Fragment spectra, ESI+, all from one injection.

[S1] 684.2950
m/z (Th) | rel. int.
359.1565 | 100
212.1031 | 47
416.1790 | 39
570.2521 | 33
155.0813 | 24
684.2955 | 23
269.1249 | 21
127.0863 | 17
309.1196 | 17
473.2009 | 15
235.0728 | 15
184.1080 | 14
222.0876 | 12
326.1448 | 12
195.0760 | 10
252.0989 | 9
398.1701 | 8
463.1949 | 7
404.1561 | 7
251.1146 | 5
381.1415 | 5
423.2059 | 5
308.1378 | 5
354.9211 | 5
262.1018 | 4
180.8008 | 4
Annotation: Best ion formula, uncertain: C27H42N9O12+. Observed at 1.3 min.
Peak formulas, by exact mass: m/z 127.0863 C6H11N2O+; m/z 155.0813 C7H11N2O2+; m/z 184.1080 C8H14N3O2+; m/z 195.0760 C9H11N2O3+; m/z 212.1031 C9H14N3O3+; m/z 222.0876 C10H12N3O3+; m/z 235.0728 C12H7N6+; m/z 252.0989 C12H10N7+; m/z 398.1701 C21H24N3O5+; m/z 404.1561 C18H22N5O6+; m/z 416.1790 C17H22N9O4+; m/z 570.2521 C23H36N7O10+ (loss of C4H6N2O2); m/z 684.2955 C27H42N9O12+ precursor

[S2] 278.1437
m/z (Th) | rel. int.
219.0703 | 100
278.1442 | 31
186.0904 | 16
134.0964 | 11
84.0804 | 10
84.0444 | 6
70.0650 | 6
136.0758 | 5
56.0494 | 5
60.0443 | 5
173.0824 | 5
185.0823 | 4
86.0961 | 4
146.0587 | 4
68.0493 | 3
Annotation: Mass differences fit C3H9N to 219.0703. Small ions: 134.0964 C9H12N+, 84.0444 C4H6NO+, 70.0650 C4H8N+, 56.0494 C3H6N+. Observed at 1.4 min.

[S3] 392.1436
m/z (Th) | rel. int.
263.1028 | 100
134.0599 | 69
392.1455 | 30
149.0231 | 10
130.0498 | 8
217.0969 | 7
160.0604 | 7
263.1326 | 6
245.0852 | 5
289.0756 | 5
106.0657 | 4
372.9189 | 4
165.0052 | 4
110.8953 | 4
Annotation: Small ions: 160.0604 C6H10NO4+, 130.0498 C5H8NO3+. Observed at 1.4 min.

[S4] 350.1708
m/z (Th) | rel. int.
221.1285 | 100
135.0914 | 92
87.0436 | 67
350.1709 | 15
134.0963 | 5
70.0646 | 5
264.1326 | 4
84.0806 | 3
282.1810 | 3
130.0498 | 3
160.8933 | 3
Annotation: Best ion formula, uncertain: C17H24N3O5+. Another ion of the same compound would help confirm this. Observed at 1.4 min.
Peak formulas, by exact mass: m/z 70.0646 C4H8N+; m/z 87.0436 C4H7O2+; m/z 134.0963 C9H12N+; m/z 135.0914 C8H11N2+; m/z 221.1285 C12H17N2O2+ (loss of C5H7NO3); m/z 350.1709 C17H24N3O5+ precursor

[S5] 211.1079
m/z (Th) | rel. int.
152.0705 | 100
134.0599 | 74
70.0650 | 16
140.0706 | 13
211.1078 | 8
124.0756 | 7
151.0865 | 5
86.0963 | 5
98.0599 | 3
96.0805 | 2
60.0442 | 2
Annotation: Tentatively CC(=O)NCc1c(CO)cnc(C)c1O (C10H14N2O3, [M+H]+). Observed at 1.4 min.
Chance of each structure for C10H14N2O3 [M+H]+: CC(=O)NCc1c(CO)cnc(C)c1O 0.60; CC(=O)NCc1c(C)cc(C)n(O)c1=O 0.04; none of these 0.36
Peak formulas, by exact mass: m/z 70.0650 C4H8N+ (loss of C6H7NO3); m/z 86.0963 C5H12N+ (loss of C5H3NO3); m/z 124.0756 C7H10NO+ (loss of C3H5NO2); m/z 134.0599 C8H8NO+ (loss of C2H7NO2); m/z 140.0706 C7H10NO2+ (loss of C3H5NO); m/z 151.0865 C8H11N2O+ (loss of C2H4O2); m/z 152.0705 C8H10NO2+ (loss of C2H5NO); m/z 211.1078 C10H15N2O3+ precursor

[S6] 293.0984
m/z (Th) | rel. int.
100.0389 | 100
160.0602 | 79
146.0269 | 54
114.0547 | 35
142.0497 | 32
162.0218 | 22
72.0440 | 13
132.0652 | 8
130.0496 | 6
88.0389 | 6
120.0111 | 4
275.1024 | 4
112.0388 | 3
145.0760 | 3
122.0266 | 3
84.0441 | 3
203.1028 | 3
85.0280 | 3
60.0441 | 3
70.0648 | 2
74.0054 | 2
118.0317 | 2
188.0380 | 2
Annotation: [M+H]+ of C10H16N2O8, probably EDDS, O=C(O)CC(NCCNC(CC(=O)O)C(=O)O)C(=O)O. Class: Carboxylic acids and derivatives. Observed at 1.3 min.
Chance of each structure for C10H16N2O8 [M+H]+: EDDS, O=C(O)CC(NCCNC(CC(=O)O)C(=O)O)C(=O)O 0.73; CCN(NC(CC(=O)O)C(=O)O)C(CC(=O)O)C(=O)O 0.04; CC(NC(CC(=O)O)C(=O)O)NC(CC(=O)O)C(=O)O 0.03; O=COCC(NCCNC(CC(=O)O)C(=O)O)C(=O)O 0.03; none of these 0.17
Peak formulas, by exact mass: m/z 72.0440 C3H6NO+; m/z 88.0389 C3H6NO2+; m/z 100.0389 C4H6NO2+ (loss of C6H11NO6); m/z 114.0547 C5H8NO2+ (loss of C5H9NO6); m/z 130.0496 C5H8NO3+ (loss of C5H9NO5); m/z 132.0652 C5H10NO3+ (loss of C5H7NO5); m/z 142.0497 C6H8NO3+ (loss of C4H9NO5); m/z 160.0602 C6H10NO4+ (*CCNC(CC(=O)O)C(=O)O)

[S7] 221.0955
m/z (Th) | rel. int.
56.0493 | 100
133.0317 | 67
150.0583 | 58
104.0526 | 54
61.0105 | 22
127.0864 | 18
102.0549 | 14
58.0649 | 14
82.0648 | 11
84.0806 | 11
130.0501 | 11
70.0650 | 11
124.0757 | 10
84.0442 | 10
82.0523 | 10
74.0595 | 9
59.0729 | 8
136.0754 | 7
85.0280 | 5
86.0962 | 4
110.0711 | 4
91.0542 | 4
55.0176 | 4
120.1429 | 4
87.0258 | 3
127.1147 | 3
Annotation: Likely Alanyl-methionine, CSCCC(NC(=O)C(C)N)C(=O)O or a close isomer (C8H16N2O3S, [M+H]+). Class: Carboxylic acids and derivatives. Observed at 1.3 min.
Chance of each structure for C8H16N2O3S [M+H]+: Alanyl-methionine, CSCCC(NC(=O)C(C)N)C(=O)O 0.74; none of these 0.26
Peak formulas, by exact mass: m/z 56.0493 C3H6N+ (loss of C5H11NO3S); m/z 58.0649 C3H8N+ (loss of C5H9NO3S); m/z 61.0105 C2H5S+ (loss of C6H12N2O3); m/z 70.0650 C4H8N+ (loss of C4H9NO3S); m/z 74.0595 C3H8NO+ (loss of C5H9NO2S); m/z 82.0648 C5H8N+ (loss of C3H9NO3S); m/z 84.0442 C4H6NO+ (loss of C4H11NO2S); m/z 84.0806 C5H10N+ (loss of C3H7NO3S); m/z 85.0280 C4H5O2+ (loss of C4H12N2OS); m/z 86.0962 C5H12N+ (loss of C3H5NO3S); m/z 102.0549 C4H8NO2+ (loss of C4H9NOS); m/z 104.0526 C4H10NS+ (loss of C4H7NO3); m/z 124.0757 C7H10NO+ (loss of CH7NO2S); m/z 127.0864 C6H11N2O+ (loss of C2H6O2S); m/z 130.0501 C5H8NO3+ (loss of C3H9NS); m/z 133.0317 C5H9O2S+ (loss of C3H8N2O); m/z 136.0754 C8H10NO+ (loss of H7NO2S); m/z 150.0583 C5H12NO2S+ (loss of C3H5NO)

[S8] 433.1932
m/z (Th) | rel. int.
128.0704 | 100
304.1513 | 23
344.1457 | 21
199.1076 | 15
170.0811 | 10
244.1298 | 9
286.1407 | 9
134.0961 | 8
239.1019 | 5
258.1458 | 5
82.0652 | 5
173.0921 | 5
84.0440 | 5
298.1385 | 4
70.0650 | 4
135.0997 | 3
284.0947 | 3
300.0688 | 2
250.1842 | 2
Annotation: Best ion formula, uncertain: C17H29N4O9+. Another ion of the same compound would help confirm this. Observed at 1.3 min.
Peak formulas, by exact mass: m/z 82.0652 C5H8N+; m/z 84.0440 C4H6NO+; m/z 128.0704 C6H10NO2+; m/z 134.0961 C9H12N+; m/z 170.0811 C8H12NO3+; m/z 173.0921 C7H13N2O3+; m/z 199.1076 C9H15N2O3+; m/z 239.1019 C11H15N2O4+ (loss of C6H14N2O5)

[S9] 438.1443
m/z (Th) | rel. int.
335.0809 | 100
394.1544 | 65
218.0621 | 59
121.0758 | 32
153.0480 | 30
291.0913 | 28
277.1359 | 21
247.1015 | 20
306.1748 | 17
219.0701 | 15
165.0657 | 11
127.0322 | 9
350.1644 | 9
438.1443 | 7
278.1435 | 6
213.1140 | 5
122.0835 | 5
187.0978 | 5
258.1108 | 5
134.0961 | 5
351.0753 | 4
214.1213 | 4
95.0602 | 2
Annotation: Mass differences fit CO2 to 394.1544. Small ions: 121.0758 C7H9N2+. Candidate ion formulas, none certain: C18H24N5O6S+ (100% of fragment height). Observed at 1.4 min.

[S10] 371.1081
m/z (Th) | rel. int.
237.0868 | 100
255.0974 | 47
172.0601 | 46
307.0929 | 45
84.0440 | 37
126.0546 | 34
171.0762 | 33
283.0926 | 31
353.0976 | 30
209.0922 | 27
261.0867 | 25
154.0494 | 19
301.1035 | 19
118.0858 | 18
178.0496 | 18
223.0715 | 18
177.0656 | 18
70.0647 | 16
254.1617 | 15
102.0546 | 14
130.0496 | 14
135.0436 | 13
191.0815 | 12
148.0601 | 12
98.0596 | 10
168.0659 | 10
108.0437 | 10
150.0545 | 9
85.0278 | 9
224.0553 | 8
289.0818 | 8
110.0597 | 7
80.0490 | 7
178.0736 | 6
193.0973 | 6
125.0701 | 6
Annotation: C15H19N2O9+; most likely C15H18N2O9 as [M+H]+. No structure assigned. Observed at 1.3 min.
Peak formulas, by exact mass: m/z 70.0647 C4H8N+; m/z 80.0490 C5H6N+; m/z 84.0440 C4H6NO+; m/z 85.0278 C4H5O2+; m/z 98.0596 C5H8NO+; m/z 102.0546 C4H8NO2+; m/z 108.0437 C6H6NO+; m/z 110.0597 C6H8NO+; m/z 118.0858 C5H12NO2+; m/z 125.0701 C6H9N2O+; m/z 126.0546 C6H8NO2+; m/z 130.0496 C5H8NO3+; m/z 135.0436 C8H7O2+; m/z 148.0601 C5H10NO4+; m/z 150.0545 C8H8NO2+; m/z 154.0494 C7H8NO3+; m/z 168.0659 C8H10NO3+; m/z 171.0762 C7H11N2O3+; m/z 172.0601 C7H10NO4+ (loss of C8H9NO5); m/z 177.0656 C9H9N2O2+ (loss of C6H10O7); m/z 178.0496 C9H8NO3+ (loss of C6H11NO6); m/z 191.0815 C10H11N2O2+ (loss of C5H8O7); m/z 193.0973 C10H13N2O2+ (loss of C5H6O7); m/z 209.0922 C10H13N2O3+ (loss of C5H6O6); m/z 223.0715 C10H11N2O4+ (loss of C5H8O5); m/z 224.0553 C10H10NO5+ (loss of C5H9NO4); m/z 237.0868 C11H13N2O4+ (loss of C4H6O5); m/z 255.0974 C11H15N2O5+ (loss of C4H4O4); m/z 261.0867 C13H13N2O4+ (loss of C2H6O5); m/z 283.0926 C12H15N2O6+ (loss of C3H4O3); m/z 289.0818 C14H13N2O5+ (loss of CH6O4); m/z 301.1035 C12H17N2O7+ (loss of C3H2O2); m/z 307.0929 C14H15N2O6+ (loss of CH2O2 + H2O); m/z 353.0976 C15H17N2O8+ (loss of H2O)

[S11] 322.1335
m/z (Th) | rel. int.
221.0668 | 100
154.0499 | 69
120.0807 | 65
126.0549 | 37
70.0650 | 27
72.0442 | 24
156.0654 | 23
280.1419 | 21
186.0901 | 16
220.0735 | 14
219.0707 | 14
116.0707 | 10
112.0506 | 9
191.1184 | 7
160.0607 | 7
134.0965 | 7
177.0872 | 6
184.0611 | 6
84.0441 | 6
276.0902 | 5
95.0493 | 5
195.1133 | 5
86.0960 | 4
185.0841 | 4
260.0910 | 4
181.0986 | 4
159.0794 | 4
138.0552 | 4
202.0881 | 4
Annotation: Small ions: 156.0654 C7H10NO3+, 134.0965 C9H12N+, 126.0549 C6H8NO2+, 120.0807 C8H10N+, 116.0707 C5H10NO2+, 112.0506 C4H6N3O+, 84.0441 C4H6NO+, 72.0442 C3H6NO+, 70.0650 C4H8N+. Observed at 1.4 min.

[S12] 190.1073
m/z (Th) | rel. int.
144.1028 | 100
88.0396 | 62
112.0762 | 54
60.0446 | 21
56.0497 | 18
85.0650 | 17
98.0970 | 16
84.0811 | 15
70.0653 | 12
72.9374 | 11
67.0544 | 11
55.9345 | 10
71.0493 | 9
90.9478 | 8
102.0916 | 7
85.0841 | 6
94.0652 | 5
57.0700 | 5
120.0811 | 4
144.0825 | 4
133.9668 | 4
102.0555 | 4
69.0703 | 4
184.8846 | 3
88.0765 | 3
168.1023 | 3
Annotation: The ion is C8H16NO4+. Class: Carboxylic acids and derivatives. Observed at 1.4 min.
Peak formulas, by exact mass: m/z 56.0497 C3H6N+ (loss of C5H10O4); m/z 57.0700 C4H9+ (loss of C4H7NO4); m/z 60.0446 C2H6NO+ (loss of C6H10O3); m/z 67.0544 C5H7+ (loss of C3H9NO4); m/z 70.0653 C4H8N+ (loss of C4H8O4); m/z 71.0493 C4H7O+ (loss of C4H9NO3); m/z 84.0811 C5H10N+ (loss of C3H6O4); m/z 85.0650 C5H9O+ (loss of C3H7NO3); m/z 88.0396 C3H6NO2+ (loss of C5H10O2); m/z 94.0652 C6H8N+ (loss of C2H8O4); m/z 98.0970 C6H12N+ (loss of C2H4O4); m/z 102.0916 C5H12NO+ (loss of C3H4O3); m/z 112.0762 C6H10NO+ (loss of C2H6O3)

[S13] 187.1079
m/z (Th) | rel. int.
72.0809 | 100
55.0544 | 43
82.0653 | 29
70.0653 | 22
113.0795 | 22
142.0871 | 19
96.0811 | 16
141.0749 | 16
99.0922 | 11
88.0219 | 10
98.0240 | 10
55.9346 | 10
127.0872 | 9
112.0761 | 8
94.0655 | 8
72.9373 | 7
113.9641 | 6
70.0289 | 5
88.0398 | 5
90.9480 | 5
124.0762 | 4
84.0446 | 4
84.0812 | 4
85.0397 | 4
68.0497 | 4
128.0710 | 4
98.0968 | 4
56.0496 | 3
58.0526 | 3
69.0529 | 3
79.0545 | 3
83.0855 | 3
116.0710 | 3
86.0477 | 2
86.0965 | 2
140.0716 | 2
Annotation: C8H15N2O3+; most likely C8H14N2O3 as [M+H]+. No structure assigned. Class: Carboxylic acids and derivatives. Observed at 1.3 min.
Peak formulas, by exact mass: m/z 55.0544 C4H7+ (loss of C4H8N2O3); m/z 70.0289 C3H4NO+ (loss of C5H11NO2); m/z 70.0653 C4H8N+ (loss of C4H7NO3); m/z 72.0809 C4H10N+ (loss of C4H5NO3); m/z 82.0653 C5H8N+ (loss of C3H7NO3); m/z 84.0446 C4H6NO+ (loss of C4H9NO2); m/z 84.0812 C5H10N+ (loss of C3H5NO3); m/z 85.0397 C3H5N2O+ (loss of C5H10O2); m/z 88.0398 C3H6NO2+ (loss of C5H9NO); m/z 94.0655 C6H8N+ (loss of C2H7NO3); m/z 96.0811 C6H10N+ (loss of C2H5NO3); m/z 98.0240 C4H4NO2+ (loss of C4H11NO); m/z 99.0922 C5H11N2+ (loss of C3H4O3); m/z 112.0761 C6H10NO+ (loss of C2H5NO2); m/z 124.0762 C7H10NO+ (loss of CH5NO2); m/z 127.0872 C6H11N2O+ (loss of C2H4O2)

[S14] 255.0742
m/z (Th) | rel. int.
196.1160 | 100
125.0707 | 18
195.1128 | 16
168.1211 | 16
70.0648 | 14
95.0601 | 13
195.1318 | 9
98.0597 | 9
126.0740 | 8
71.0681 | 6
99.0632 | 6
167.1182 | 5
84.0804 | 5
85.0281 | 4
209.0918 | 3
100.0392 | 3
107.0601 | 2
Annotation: Best ion formula, uncertain: C9H16KN2O4+. Another ion of the same compound would help confirm this. Some main peaks are unassigned, so the spectrum may be mixed. Observed at 1.3 min.

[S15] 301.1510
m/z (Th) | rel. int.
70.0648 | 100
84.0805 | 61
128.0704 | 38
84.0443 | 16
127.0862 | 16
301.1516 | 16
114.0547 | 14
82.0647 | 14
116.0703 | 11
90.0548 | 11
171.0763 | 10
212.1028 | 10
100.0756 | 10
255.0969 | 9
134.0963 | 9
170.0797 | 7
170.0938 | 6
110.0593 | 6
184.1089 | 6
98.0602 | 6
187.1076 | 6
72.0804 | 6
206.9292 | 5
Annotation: Best ion formula, uncertain: C12H21N4O5+. Observed at 1.4 min.
Chance of each structure for C12H20N4O5 [M+H]+: Gln-Pro-Gly, NC(=O)CCC(N)C(=O)N1CCCC1C(=O)NCC(=O)O 0.14; CC(NC(=O)C1CCCN1C(=O)CNC(=O)CN)C(=O)O 0.11; CC(NC(=O)CNC(=O)CNC(=O)C1CCCN1)C(=O)O (in silico) 0.04; none of these 0.71
Peak formulas, by exact mass: m/z 70.0648 C4H8N+; m/z 72.0804 C4H10N+; m/z 82.0647 C5H8N+; m/z 84.0443 C4H6NO+; m/z 84.0805 C5H10N+; m/z 90.0548 C3H8NO2+; m/z 98.0602 C5H8NO+; m/z 100.0756 C5H10NO+; m/z 110.0593 C6H8NO+ (loss of C6H13N3O4); m/z 114.0547 C5H8NO2+ (loss of C7H13N3O3); m/z 116.0703 C5H10NO2+ (loss of C7H11N3O3); m/z 127.0862 C6H11N2O+ (loss of C6H10N2O4); m/z 128.0704 C6H10NO2+ (loss of C6H11N3O3); m/z 134.0963 C9H12N+ (loss of C3H9N3O5); m/z 171.0763 C7H11N2O3+ (loss of C5H10N2O2); m/z 187.1076 C8H15N2O3+ (loss of C4H6N2O2); m/z 212.1028 C9H14N3O3+ (loss of C3H7NO2); m/z 255.0969 C11H15N2O5+ (loss of CH6N2); m/z 301.1516 C12H21N4O5+ precursor

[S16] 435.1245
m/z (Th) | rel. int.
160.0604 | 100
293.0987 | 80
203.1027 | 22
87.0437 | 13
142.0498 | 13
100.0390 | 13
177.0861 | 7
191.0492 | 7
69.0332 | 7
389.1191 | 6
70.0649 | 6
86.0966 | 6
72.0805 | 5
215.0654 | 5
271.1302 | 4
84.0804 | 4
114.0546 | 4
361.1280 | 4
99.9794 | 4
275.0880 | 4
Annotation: Best ion formula, uncertain: C16H23N2O12+. Class: Carboxylic acids and derivatives. Observed at 1.3 min.
Peak formulas, by exact mass: m/z 69.0332 C4H5O+; m/z 70.0649 C4H8N+; m/z 72.0805 C4H10N+; m/z 84.0804 C5H10N+; m/z 86.0966 C5H12N+; m/z 87.0437 C4H7O2+; m/z 100.0390 C4H6NO2+; m/z 142.0498 C6H8NO3+; m/z 160.0604 C6H10NO4+; m/z 177.0861 C6H13N2O4+; m/z 203.1027 C8H15N2O4+; m/z 215.0654 C8H11N2O5+; m/z 389.1191 C15H21N2O10+ (loss of CH2O2)

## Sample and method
Source: Amycolatopsis japonicum
Mass spectrometer: Orbitrap ID-X
Preparation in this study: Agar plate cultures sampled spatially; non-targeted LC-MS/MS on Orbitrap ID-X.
Run details: setting: agar plate
Title: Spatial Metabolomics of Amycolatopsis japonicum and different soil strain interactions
